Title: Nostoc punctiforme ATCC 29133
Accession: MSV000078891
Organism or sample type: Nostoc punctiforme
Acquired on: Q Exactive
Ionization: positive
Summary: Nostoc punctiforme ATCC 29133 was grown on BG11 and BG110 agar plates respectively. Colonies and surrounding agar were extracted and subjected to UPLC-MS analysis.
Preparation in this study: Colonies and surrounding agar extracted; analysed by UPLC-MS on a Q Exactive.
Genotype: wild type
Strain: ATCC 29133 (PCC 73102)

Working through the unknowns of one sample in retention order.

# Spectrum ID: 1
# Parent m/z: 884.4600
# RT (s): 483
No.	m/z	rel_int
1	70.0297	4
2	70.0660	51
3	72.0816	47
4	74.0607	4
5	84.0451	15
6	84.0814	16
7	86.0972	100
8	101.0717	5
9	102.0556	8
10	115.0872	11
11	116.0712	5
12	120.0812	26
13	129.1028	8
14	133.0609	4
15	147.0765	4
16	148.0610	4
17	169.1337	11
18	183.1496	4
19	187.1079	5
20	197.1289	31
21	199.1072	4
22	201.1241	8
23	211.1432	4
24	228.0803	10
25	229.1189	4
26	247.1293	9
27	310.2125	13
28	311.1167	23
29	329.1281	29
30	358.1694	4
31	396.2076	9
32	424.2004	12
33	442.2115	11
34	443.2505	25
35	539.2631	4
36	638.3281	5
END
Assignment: By mass alone: 129.1028 C6H13N2O+, 115.0872 C5H11N2O+, 102.0556 C4H8NO2+, 101.0717 C4H9N2O+, 86.0972 C5H12N+, 84.0814 C5H10N+, 84.0451 C4H6NO+, 72.0816 C4H10N+, 70.0660 C4H8N+. Possible markers: 86.0972 (leucine or isoleucine immonium), 84.0814 (lysine or pipecolate immonium), 70.0660 (proline immonium).

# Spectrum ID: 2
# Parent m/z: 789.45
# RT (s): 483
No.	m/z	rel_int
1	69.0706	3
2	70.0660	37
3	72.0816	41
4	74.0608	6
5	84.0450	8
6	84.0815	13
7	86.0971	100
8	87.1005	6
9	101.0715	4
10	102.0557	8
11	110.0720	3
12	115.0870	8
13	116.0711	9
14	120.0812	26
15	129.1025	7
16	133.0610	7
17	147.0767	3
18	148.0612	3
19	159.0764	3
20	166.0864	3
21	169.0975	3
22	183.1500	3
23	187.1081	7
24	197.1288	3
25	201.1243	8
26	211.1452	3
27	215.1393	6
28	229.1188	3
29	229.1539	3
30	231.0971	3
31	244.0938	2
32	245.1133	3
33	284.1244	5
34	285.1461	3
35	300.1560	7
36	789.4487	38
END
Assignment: By mass alone: 129.1025 C6H13N2O+, 116.0711 C5H10NO2+, 115.0870 C5H11N2O+, 102.0557 C4H8NO2+, 86.0971 C5H12N+, 84.0815 C5H10N+, 84.0450 C4H6NO+, 74.0608 C3H8NO+, 72.0816 C4H10N+, 70.0660 C4H8N+. Possible markers: 86.0971 (leucine or isoleucine immonium), 70.0660 (proline immonium).

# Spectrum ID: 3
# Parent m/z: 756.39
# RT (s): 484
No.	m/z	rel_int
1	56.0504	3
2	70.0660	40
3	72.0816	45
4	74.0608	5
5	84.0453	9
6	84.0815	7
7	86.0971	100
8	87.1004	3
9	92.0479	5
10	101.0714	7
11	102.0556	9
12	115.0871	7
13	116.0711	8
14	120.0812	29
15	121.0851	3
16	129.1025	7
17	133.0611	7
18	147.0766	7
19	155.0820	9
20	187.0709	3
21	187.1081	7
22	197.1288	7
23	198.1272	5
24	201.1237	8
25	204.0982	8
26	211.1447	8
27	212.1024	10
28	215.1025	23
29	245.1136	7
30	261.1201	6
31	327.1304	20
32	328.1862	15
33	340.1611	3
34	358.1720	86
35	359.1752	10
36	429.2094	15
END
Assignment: By mass alone: 155.0820 C7H11N2O2+, 147.0766 C5H11N2O3+, 129.1025 C6H13N2O+, 116.0711 C5H10NO2+, 115.0871 C5H11N2O+, 102.0556 C4H8NO2+, 101.0714 C4H9N2O+, 86.0971 C5H12N+, 84.0815 C5H10N+, 84.0453 C4H6NO+, 74.0608 C3H8NO+, 72.0816 C4H10N+, 70.0660 C4H8N+. Possible markers: 86.0971 (leucine or isoleucine immonium), 70.0660 (proline immonium).

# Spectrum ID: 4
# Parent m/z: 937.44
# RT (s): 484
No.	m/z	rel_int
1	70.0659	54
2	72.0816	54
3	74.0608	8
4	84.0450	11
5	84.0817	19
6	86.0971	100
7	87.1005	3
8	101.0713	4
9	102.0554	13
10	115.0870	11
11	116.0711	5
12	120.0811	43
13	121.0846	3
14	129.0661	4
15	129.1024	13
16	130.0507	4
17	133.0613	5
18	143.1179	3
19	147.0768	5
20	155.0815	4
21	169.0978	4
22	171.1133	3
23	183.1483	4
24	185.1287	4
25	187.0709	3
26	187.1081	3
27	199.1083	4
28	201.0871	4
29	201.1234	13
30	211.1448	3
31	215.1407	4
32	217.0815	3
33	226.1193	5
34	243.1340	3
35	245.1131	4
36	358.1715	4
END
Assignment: By mass alone: 115.0870 C5H11N2O+, 102.0554 C4H8NO2+, 86.0971 C5H12N+, 84.0817 C5H10N+, 84.0450 C4H6NO+, 74.0608 C3H8NO+, 72.0816 C4H10N+, 70.0659 C4H8N+. Possible markers: 86.0971 (leucine or isoleucine immonium), 84.0817 (lysine or pipecolate immonium), 70.0659 (proline immonium).

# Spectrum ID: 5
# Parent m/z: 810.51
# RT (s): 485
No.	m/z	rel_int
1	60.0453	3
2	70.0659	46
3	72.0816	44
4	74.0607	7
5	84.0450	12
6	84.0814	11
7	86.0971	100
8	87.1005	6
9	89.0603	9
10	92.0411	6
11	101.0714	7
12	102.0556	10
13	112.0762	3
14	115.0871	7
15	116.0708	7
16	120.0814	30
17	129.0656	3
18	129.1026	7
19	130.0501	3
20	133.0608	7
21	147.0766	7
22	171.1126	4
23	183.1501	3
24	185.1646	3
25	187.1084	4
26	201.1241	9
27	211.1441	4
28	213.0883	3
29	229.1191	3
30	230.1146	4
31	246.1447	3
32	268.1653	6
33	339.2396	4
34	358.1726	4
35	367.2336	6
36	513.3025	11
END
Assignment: By mass alone: 147.0766 C5H11N2O3+, 129.1026 C6H13N2O+, 116.0708 C5H10NO2+, 115.0871 C5H11N2O+, 102.0556 C4H8NO2+, 101.0714 C4H9N2O+, 89.0603 C4H9O2+, 86.0971 C5H12N+, 84.0814 C5H10N+, 84.0450 C4H6NO+, 74.0607 C3H8NO+, 72.0816 C4H10N+, 70.0659 C4H8N+. Possible markers: 86.0971 (leucine or isoleucine immonium), 70.0659 (proline immonium).

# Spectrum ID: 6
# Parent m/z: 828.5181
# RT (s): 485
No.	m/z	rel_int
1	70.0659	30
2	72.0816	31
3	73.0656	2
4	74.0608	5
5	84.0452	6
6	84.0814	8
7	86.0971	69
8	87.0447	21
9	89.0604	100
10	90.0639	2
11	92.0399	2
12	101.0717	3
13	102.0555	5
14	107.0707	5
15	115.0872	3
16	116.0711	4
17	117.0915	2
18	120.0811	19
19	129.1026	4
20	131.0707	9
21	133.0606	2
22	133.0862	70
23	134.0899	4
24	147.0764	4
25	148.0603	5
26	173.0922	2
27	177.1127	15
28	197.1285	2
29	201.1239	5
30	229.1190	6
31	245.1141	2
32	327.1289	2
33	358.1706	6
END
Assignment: By mass alone: 133.0862 C6H13O3+, 131.0707 C6H11O3+, 102.0555 C4H8NO2+, 89.0604 C4H9O2+, 87.0447 C4H7O2+, 86.0971 C5H12N+, 84.0814 C5H10N+, 84.0452 C4H6NO+, 74.0608 C3H8NO+, 72.0816 C4H10N+, 70.0659 C4H8N+. Possible markers: 133.0862 (polyethylene glycol unit), 89.0604 (polyethylene glycol unit), 86.0971 (leucine or isoleucine immonium).

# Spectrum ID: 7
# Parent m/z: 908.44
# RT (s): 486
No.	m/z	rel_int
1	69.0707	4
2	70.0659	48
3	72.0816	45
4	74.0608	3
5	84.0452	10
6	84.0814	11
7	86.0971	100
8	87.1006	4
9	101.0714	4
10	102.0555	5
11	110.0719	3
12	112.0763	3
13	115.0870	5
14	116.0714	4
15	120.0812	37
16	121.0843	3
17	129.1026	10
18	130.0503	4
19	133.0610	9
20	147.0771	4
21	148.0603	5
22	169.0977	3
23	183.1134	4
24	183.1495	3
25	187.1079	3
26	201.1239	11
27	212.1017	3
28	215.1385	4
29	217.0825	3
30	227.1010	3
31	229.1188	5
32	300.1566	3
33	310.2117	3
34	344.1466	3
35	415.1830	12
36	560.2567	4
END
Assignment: By mass alone: 129.1026 C6H13N2O+, 86.0971 C5H12N+, 84.0814 C5H10N+, 84.0452 C4H6NO+, 72.0816 C4H10N+, 70.0659 C4H8N+. Possible markers: 86.0971 (leucine or isoleucine immonium), 70.0659 (proline immonium).

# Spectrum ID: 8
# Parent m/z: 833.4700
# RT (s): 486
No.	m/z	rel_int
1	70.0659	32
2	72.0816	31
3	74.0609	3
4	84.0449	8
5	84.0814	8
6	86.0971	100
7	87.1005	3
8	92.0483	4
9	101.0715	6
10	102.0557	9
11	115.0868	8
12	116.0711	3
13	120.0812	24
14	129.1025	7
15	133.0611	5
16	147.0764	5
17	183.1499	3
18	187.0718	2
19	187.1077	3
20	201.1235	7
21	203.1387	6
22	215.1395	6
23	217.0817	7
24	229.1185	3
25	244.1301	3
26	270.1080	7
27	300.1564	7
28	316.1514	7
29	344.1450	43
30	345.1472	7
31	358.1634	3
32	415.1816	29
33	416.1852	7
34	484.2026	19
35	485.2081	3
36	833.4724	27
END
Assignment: By mass alone: 147.0764 C5H11N2O3+, 129.1025 C6H13N2O+, 115.0868 C5H11N2O+, 102.0557 C4H8NO2+, 101.0715 C4H9N2O+, 86.0971 C5H12N+, 84.0814 C5H10N+, 84.0449 C4H6NO+, 72.0816 C4H10N+, 70.0659 C4H8N+. Possible markers: 86.0971 (leucine or isoleucine immonium), 70.0659 (proline immonium).

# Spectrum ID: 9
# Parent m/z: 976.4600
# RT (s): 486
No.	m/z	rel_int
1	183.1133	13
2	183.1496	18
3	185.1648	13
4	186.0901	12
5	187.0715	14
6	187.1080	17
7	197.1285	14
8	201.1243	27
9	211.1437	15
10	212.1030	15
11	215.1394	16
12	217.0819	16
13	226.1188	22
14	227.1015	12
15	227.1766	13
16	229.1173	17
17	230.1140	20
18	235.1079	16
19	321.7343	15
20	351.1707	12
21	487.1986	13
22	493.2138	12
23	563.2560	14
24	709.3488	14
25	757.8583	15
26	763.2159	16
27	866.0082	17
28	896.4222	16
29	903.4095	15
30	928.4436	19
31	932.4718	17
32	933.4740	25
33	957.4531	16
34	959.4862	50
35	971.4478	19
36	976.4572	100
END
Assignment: Unknown.

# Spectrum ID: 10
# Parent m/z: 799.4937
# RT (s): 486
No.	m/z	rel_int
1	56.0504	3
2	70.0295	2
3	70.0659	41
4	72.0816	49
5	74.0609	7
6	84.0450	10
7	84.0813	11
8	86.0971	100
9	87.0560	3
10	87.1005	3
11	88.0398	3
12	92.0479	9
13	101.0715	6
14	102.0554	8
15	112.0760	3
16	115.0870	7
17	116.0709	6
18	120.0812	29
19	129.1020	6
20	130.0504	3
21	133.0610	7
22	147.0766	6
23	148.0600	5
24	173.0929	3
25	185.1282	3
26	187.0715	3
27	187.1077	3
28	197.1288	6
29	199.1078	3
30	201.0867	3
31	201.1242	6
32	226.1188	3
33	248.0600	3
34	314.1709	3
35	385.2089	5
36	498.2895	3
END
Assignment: By mass alone: 147.0766 C5H11N2O3+, 116.0709 C5H10NO2+, 115.0870 C5H11N2O+, 102.0554 C4H8NO2+, 101.0715 C4H9N2O+, 86.0971 C5H12N+, 84.0813 C5H10N+, 84.0450 C4H6NO+, 74.0609 C3H8NO+, 72.0816 C4H10N+, 70.0659 C4H8N+. Possible markers: 86.0971 (leucine or isoleucine immonium), 70.0659 (proline immonium).

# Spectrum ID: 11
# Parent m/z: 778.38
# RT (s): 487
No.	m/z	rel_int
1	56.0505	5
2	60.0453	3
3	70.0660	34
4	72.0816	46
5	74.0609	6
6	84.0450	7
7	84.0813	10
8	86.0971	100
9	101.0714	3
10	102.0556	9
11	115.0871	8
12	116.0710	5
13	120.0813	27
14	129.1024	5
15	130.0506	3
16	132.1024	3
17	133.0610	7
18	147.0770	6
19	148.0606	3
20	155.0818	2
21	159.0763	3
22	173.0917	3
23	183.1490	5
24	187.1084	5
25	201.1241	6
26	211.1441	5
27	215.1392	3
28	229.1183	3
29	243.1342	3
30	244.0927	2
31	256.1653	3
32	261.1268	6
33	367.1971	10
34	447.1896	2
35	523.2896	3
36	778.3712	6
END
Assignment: By mass alone: 147.0770 C5H11N2O3+, 129.1024 C6H13N2O+, 116.0710 C5H10NO2+, 115.0871 C5H11N2O+, 102.0556 C4H8NO2+, 86.0971 C5H12N+, 84.0813 C5H10N+, 84.0450 C4H6NO+, 74.0609 C3H8NO+, 72.0816 C4H10N+, 70.0660 C4H8N+. Possible markers: 86.0971 (leucine or isoleucine immonium), 70.0660 (proline immonium).

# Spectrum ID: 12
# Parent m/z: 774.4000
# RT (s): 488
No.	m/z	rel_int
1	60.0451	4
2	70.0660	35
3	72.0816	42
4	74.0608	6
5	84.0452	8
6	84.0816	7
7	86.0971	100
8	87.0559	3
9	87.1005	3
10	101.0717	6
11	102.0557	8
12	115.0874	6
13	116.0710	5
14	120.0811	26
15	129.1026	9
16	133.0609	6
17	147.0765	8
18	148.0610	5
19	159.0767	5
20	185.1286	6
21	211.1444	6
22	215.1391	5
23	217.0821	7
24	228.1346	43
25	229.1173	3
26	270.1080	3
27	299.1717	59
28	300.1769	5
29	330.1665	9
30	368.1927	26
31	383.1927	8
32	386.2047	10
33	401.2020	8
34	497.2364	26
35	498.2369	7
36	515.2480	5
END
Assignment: By mass alone: 147.0765 C5H11N2O3+, 129.1026 C6H13N2O+, 116.0710 C5H10NO2+, 115.0874 C5H11N2O+, 102.0557 C4H8NO2+, 101.0717 C4H9N2O+, 86.0971 C5H12N+, 84.0816 C5H10N+, 84.0452 C4H6NO+, 74.0608 C3H8NO+, 72.0816 C4H10N+, 70.0660 C4H8N+. Possible markers: 86.0971 (leucine or isoleucine immonium), 70.0660 (proline immonium).

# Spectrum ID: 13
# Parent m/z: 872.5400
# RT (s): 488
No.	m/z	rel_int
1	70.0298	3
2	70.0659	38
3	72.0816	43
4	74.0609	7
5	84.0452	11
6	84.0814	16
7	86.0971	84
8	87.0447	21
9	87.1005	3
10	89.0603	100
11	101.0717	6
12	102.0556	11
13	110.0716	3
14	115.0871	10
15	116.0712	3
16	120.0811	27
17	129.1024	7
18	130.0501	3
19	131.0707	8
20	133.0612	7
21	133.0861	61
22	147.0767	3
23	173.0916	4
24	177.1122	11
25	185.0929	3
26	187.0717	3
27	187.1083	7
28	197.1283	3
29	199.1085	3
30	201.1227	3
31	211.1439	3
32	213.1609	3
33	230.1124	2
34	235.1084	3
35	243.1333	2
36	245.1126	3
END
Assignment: By mass alone: 131.0707 C6H11O3+, 129.1024 C6H13N2O+, 115.0871 C5H11N2O+, 102.0556 C4H8NO2+, 101.0717 C4H9N2O+, 89.0603 C4H9O2+, 87.0447 C4H7O2+, 86.0971 C5H12N+, 84.0814 C5H10N+, 84.0452 C4H6NO+, 74.0609 C3H8NO+, 72.0816 C4H10N+, 70.0659 C4H8N+. Possible markers: 89.0603 (polyethylene glycol unit), 86.0971 (leucine or isoleucine immonium), 84.0814 (lysine or pipecolate immonium).

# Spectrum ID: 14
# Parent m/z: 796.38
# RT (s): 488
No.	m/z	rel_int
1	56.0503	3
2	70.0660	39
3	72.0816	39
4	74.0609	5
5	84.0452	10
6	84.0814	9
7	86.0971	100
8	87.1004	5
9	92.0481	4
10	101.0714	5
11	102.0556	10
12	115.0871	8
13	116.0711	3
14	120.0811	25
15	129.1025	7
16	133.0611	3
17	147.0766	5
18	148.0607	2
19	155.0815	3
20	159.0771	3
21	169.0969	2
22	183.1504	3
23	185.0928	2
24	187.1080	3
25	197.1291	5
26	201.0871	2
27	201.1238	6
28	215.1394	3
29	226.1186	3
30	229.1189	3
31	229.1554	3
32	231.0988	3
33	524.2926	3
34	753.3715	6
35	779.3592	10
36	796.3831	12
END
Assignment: By mass alone: 129.1025 C6H13N2O+, 115.0871 C5H11N2O+, 102.0556 C4H8NO2+, 101.0714 C4H9N2O+, 86.0971 C5H12N+, 84.0814 C5H10N+, 84.0452 C4H6NO+, 74.0609 C3H8NO+, 72.0816 C4H10N+, 70.0660 C4H8N+. Possible markers: 86.0971 (leucine or isoleucine immonium), 70.0660 (proline immonium).

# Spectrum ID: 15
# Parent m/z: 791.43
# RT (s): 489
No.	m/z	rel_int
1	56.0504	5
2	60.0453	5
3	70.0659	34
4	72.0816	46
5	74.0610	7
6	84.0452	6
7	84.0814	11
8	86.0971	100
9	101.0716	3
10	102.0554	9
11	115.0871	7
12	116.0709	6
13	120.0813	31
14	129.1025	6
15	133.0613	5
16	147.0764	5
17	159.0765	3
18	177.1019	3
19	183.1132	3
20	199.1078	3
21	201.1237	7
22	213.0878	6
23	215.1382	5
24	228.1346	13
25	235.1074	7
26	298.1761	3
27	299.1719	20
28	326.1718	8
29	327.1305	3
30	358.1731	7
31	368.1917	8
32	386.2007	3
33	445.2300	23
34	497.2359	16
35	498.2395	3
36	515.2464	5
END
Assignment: By mass alone: 129.1025 C6H13N2O+, 116.0709 C5H10NO2+, 115.0871 C5H11N2O+, 102.0554 C4H8NO2+, 86.0971 C5H12N+, 84.0814 C5H10N+, 84.0452 C4H6NO+, 74.0610 C3H8NO+, 72.0816 C4H10N+, 70.0659 C4H8N+. Possible markers: 86.0971 (leucine or isoleucine immonium), 70.0659 (proline immonium).

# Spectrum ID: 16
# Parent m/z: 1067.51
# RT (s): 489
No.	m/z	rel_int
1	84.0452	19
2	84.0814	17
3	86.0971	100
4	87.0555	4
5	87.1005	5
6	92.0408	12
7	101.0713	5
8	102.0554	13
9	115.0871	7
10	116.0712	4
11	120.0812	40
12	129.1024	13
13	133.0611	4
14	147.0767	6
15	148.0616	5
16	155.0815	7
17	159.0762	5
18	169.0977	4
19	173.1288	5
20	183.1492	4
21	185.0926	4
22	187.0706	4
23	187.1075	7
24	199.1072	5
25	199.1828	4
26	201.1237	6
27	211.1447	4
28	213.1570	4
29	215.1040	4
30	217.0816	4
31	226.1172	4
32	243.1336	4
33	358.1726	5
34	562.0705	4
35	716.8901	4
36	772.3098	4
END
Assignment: By mass alone: 159.0762 C6H11N2O3+, 147.0767 C5H11N2O3+, 115.0871 C5H11N2O+, 102.0554 C4H8NO2+, 86.0971 C5H12N+, 84.0814 C5H10N+, 84.0452 C4H6NO+. Possible markers: 86.0971 (leucine or isoleucine immonium), 84.0814 (lysine or pipecolate immonium), 84.0452 (glutamate or glutamine fragment).
